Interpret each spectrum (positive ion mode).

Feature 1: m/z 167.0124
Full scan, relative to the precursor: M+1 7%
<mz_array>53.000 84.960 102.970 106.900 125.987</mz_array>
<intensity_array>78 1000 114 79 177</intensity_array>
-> Likely inorganic or metal-containing ion. Confidence 0.65. Retention 10.2 min. CE 50.

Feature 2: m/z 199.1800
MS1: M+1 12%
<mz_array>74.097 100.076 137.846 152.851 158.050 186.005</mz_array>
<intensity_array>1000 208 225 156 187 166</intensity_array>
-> Tentative composition C11H23N2O+. Confidence 0.59. Retention 10.2 min. CE 50.
Possible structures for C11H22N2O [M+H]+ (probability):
3-cyclohexyl-1,1-diethylurea, CCN(CC)C(=O)NC1CCCCC1, p=22%
something else, p=78%
Fragment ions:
100.076: C5H10NO+ (loss of C6H13N)
74.097: C4H12N+ (loss of C7H11NO)

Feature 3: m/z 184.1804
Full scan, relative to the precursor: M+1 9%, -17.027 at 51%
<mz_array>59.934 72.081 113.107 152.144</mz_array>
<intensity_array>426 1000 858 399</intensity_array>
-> Ion C10H22N3+, likely [M+H]+ of C10H21N3; structure open. Confidence 0.72. Retention 10.2 min. CE 50.
Fragment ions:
113.107: C6H13N2+ (loss of C4H9N)
72.081: C4H10N+ (loss of C6H12N2)

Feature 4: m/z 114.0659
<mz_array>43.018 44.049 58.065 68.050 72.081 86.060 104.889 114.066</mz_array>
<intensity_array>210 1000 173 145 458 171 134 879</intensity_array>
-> Not annotated. The spectrum may be mixed. Retention 10.2 min. CE 50.

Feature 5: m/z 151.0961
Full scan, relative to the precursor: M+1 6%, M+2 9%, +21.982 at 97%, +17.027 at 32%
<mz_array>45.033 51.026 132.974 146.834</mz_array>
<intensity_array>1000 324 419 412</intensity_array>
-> Ion formula C6H15O4+; adduct and structure open. Some main peaks are unassigned, so the spectrum may be mixed. Retention 10.2 min. CE 50.

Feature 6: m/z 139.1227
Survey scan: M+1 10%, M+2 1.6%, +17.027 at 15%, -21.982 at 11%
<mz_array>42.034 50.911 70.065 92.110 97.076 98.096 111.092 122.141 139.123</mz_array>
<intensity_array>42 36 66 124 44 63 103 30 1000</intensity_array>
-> Ion formula C8H15N2+; adduct and structure open. Confidence 1.00. Retention 10.2 min. CE 50.
Fragment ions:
139.123: precursor
111.092: C6H11N2+ (loss of C2H4)
98.096: C6H12N+ (loss of C2H3N)
97.076: C5H9N2+ (loss of C3H6)
70.065: C4H8N+ (loss of C4H7N)
42.034: C2H4N+ (loss of C6H11N)

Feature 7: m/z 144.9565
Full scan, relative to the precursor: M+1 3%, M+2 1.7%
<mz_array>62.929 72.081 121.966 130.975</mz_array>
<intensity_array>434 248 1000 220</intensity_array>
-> Likely inorganic or metal-containing ion. Confidence 0.65. Retention 10.2 min. CE 50.

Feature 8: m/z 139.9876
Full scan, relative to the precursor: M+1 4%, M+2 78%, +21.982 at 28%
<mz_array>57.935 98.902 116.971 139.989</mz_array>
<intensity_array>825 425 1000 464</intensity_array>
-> Likely inorganic or metal-containing ion. A better scan would help confirm this. Confidence 0.78. Retention 10.2 min. CE 50.

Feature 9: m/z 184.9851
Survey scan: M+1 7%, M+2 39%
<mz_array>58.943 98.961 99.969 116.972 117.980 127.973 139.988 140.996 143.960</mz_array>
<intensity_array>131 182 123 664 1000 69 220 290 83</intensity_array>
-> Likely inorganic or metal-containing ion. Confidence 0.80. Retention 10.2 min. CE 50.

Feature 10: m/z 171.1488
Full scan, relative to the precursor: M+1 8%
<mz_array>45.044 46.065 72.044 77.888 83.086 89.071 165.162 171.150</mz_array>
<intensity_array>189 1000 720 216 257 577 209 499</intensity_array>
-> Likely 3-Cyclohexyl-1,1-dimethylurea, CN(C)C(=O)NC1CCCCC1 (C9H18N2O, [M+H]+). Confidence 0.89. Retention 10.2 min. CE 50.
Possible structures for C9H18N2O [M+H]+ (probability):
3-Cyclohexyl-1,1-dimethylurea, CN(C)C(=O)NC1CCCCC1, p=89%
something else, p=11%
Fragment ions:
171.150: precursor
89.071: C3H9N2O+ (loss of C6H10)
83.086: C6H11+ (piece *C1CCCCC1)
72.044: C3H6NO+ (loss of C6H13N)
46.065: C2H8N+ (loss of C7H11NO)

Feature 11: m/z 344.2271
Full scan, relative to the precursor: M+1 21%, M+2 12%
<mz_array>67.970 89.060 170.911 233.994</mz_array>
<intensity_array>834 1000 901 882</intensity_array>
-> [M+NH4]+ of C14H30O8; a weak lead is heptaethylene glycol, OCCOCCOCCOCCOCCOCCOCCO or something close to it. Some main peaks are unassigned, so the spectrum may be mixed. Retention 10.2 min. CE 50.

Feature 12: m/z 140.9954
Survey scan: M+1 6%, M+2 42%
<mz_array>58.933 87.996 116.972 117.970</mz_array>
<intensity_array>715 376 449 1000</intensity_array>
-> Likely inorganic or metal-containing ion. A better scan would help confirm this. Confidence 0.78. Retention 10.2 min. CE 50.

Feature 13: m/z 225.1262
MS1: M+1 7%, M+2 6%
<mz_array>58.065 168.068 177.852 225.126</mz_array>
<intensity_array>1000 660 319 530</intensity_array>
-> Tentative composition C8H21N2O3S+. Confidence 0.86. Retention 10.2 min. CE 50.
Fragment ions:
225.126: precursor
168.068: C5H14NO3S+ (loss of C3H7N)
58.065: C3H8N+ (loss of C5H13NO3S)

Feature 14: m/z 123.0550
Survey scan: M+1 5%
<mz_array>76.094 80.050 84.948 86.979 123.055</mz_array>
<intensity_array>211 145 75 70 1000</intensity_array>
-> Ion formula C6H7N2O+; adduct and structure open. A better scan would help confirm this. Retention 10.2 min. CE 50.

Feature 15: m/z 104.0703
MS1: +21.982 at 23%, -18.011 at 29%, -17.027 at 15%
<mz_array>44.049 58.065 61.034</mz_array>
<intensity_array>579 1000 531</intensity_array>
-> Ion C4H10NO2+, likely [M+H]+ of C4H9NO2; structure open. Confidence 0.73. Retention 10.2 min. CE 50.
Possible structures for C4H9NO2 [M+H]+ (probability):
N-Ethylglycine, CCNCC(=O)O, p=25%
Dimethylglycine, CN(C)CC(=O)O, p=6%
2-aminobutyric acid, CCC(N)C(=O)O, p=3%
Methyl L-alaninate, COC(=O)C(C)N, p=3%
something else, p=63%
Fragment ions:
58.065: C3H8N+ (loss of CH2O2)
44.049: C2H6N+ (loss of C2H4O2)

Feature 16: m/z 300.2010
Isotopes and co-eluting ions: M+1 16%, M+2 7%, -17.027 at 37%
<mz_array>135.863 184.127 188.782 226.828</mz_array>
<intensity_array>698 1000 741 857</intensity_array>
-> Tentative composition C12H30NO7+. This ion alone may not settle the call. Some main peaks are unassigned, so the spectrum may be mixed. Retention 10.2 min. CE 50.

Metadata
Acquired on: Thermo Orbitrap Exploris 240
Sample metadata: run type: blank
Dataset: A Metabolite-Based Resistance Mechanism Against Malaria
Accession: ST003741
